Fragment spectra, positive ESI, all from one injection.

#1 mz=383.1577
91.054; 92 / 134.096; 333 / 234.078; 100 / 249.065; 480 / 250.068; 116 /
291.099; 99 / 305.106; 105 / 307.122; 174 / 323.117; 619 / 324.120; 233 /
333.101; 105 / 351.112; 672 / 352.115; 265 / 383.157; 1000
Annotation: Small ions: 134.096 C9H12N+, 91.054 C7H7+. RT = 47 s

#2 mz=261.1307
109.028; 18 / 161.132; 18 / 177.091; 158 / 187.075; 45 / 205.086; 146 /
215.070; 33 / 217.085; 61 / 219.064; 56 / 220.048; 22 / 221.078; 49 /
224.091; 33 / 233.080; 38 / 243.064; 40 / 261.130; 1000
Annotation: Ion formula probably C10H22NaO6+. Another ion of the same compound would help confirm this. RT = 47 s

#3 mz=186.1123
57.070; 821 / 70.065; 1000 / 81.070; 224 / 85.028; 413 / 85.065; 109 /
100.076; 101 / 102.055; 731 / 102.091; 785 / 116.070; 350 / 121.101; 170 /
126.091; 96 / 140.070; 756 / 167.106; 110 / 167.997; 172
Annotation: C9H16NO3+; most likely C9H15NO3 as [M+H]+. No structure assigned. RT = 47 s.
Peak formulas, by exact mass: 57.070 C4H9+ (loss of C5H7NO3); 70.065 C4H8N+ (loss of C5H8O3); 81.070 C6H9+ (loss of C3H7NO3); 85.028 C4H5O2+ (loss of C5H11NO); 85.065 C5H9O+ (loss of C4H7NO2); 100.076 C5H10NO+ (loss of C4H6O2); 102.055 C4H8NO2+ (loss of C5H8O); 102.091 C5H12NO+ (loss of C4H4O2); 116.070 C5H10NO2+ (loss of C4H6O); 126.091 C7H12NO+ (loss of C2H4O2); 140.070 C7H10NO2+ (loss of C2H6O)

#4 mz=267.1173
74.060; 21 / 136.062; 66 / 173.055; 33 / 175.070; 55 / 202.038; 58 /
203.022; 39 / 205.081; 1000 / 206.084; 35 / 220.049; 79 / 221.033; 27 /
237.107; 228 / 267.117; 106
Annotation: C8H16N6NaO3+; most likely C8H16N6O3 as [M+Na]+. No structure assigned. RT = 48 s.
Chance of each structure for C8H16N6O3 [M+Na]+: COCN(COC)c1nc(N)nc(NCO)n1: 0.47; COCNc1nc(NCO)nc(NCOC)n1: 0.10; COCNc1nc(N)nc(N(CO)COC)n1: 0.05; not listed: 0.38
Peak formulas, by exact mass: 136.062 C5H6N5+ (loss of C3H10NNaO3); 205.081 C6H10N6NaO+ (loss of C2H6O2); 237.107 C7H14N6NaO2+ (loss of CH2O); 267.117 C8H16N6NaO3+ (precursor)

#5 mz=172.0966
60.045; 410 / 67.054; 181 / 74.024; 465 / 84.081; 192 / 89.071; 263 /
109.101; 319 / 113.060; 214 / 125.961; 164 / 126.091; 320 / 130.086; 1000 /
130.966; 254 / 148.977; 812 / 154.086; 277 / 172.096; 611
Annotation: Ion formula probably C8H14NO3+. RT = 49 s.
Peak formulas, by exact mass: 60.045 C2H6NO+ (loss of C6H8O2); 67.054 C5H7+ (loss of C3H7NO3); 74.024 C2H4NO2+ (loss of C6H10O); 84.081 C5H10N+ (loss of C3H4O3); 113.060 C6H9O2+ (loss of C2H5NO); 126.091 C7H12NO+ (loss of CH2O2); 130.086 C6H12NO2+ (loss of C2H2O); 154.086 C8H12NO2+ (loss of H2O); 172.096 C8H14NO3+ (precursor)

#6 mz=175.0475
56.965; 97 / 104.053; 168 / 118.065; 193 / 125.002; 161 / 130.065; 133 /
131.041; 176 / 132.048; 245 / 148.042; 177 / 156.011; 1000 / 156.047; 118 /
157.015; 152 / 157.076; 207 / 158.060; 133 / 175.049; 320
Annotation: No annotation. RT = 49 s

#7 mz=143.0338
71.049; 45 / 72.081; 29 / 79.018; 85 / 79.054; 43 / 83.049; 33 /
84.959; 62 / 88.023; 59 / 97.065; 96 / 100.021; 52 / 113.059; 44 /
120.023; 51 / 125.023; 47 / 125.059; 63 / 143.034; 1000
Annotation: Neutral losses: H2O to 125.023, CH2O2 + H2O to 79.018. Small ions: 125.023 C6H5O3+, 83.049 C5H7O+, 79.018 C5H3O+, 71.049 C4H7O+. RT = 49 s

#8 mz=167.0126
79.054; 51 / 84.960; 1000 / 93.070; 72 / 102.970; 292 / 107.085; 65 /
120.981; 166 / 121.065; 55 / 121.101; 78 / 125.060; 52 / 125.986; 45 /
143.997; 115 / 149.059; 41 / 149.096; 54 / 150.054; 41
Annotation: Reads as inorganic or metal-containing ion. RT = 49 s

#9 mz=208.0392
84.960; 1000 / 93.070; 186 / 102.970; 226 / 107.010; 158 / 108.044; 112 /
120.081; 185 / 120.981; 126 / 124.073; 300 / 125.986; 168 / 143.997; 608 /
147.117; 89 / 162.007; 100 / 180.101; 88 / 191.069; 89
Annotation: Ion formula probably C8H11NNaO2S+. Another ion of the same compound would help confirm this. RT = 50 s.
Peak formulas, by exact mass: 93.070 C7H9+ (loss of CH2NNaO2S); 107.010 C4H4NaO2+ (loss of C4H7NS); 108.044 C6H6NO+ (loss of C2H5NaOS); 120.081 C8H10N+ (loss of HNaO2S)

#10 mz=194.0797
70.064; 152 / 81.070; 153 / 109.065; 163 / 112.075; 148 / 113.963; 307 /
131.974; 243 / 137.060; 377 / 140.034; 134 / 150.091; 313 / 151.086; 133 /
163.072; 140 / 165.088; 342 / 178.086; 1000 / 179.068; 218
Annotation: Neutral losses: CO2 to 150.091. Small ions: 150.091 C9H12NO+, 140.034 C6H6NO3+, 137.060 C8H9O2+, 112.075 C6H10NO+, 109.065 C7H9O+, 81.070 C6H9+. RT = 50 s

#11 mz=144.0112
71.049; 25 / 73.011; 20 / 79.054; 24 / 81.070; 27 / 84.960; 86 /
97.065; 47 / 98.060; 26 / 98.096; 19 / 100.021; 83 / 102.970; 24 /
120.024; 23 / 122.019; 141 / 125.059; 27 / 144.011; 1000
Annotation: Neutral losses: CO2 to 100.021. RT = 51 s

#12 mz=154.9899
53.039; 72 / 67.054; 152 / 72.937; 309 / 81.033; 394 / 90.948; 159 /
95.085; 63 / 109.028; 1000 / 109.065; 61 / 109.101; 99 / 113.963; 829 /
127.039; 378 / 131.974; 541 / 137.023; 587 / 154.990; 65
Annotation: Likely iron adduct ion: FeC4H7N2O+. RT = 52 s

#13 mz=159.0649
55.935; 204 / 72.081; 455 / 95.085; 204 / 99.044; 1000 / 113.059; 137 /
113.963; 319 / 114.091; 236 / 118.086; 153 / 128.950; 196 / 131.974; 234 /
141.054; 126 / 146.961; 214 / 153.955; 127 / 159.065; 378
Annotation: C7H11O4+; most likely C7H10O4 as [M+H]+. No structure assigned. RT = 52 s

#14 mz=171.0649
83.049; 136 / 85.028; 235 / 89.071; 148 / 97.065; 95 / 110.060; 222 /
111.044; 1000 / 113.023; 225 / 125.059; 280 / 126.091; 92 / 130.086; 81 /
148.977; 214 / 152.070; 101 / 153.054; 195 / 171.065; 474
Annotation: C8H11O4+; most likely C8H10O4 as [M+H]+. No structure assigned. RT = 53 s.
Peak formulas, by exact mass: 83.049 C5H7O+ (loss of C3H4O3); 85.028 C4H5O2+ (loss of C4H6O2); 97.065 C6H9O+ (loss of C2H2O3); 111.044 C6H7O2+ (loss of C2H4O2); 113.023 C5H5O3+ (loss of C3H6O); 125.059 C7H9O2+ (loss of CH2O2); 153.054 C8H9O3+ (loss of H2O); 171.065 C8H11O4+ (precursor)

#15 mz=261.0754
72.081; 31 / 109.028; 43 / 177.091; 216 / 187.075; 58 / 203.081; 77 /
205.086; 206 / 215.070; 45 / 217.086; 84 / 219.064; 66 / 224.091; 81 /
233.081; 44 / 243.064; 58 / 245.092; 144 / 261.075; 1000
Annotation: Composition C14H13O5+; not identified further. This scan alone may not settle the call. RT = 53 s.
Peak formulas, by exact mass: 109.028 C6H5O2+ (loss of C8H8O3); 177.091 C11H13O2+ (loss of C3O3); 187.075 C12H11O2+ (loss of C2H2O3); 205.086 C12H13O3+ (loss of C2O2); 215.070 C13H11O3+ (loss of CH2O2); 217.086 C13H13O3+ (loss of CO2); 219.064 C12H11O4+ (loss of C2H2O); 233.081 C13H13O4+ (loss of CO); 243.064 C14H11O4+ (loss of H2O); 261.075 C14H13O5+ (precursor)

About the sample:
Species: Alternaria
MS platform: Q Exactive
Sample: material: fungal culture extract; time: 3 weeks; method: C18 reverse phase, positive ESI, Q Exactive; extract: ethyl acetate
Data set: Chemical and Genetic Fungal Diversity
Tags: LCMS, ALTERNARIA
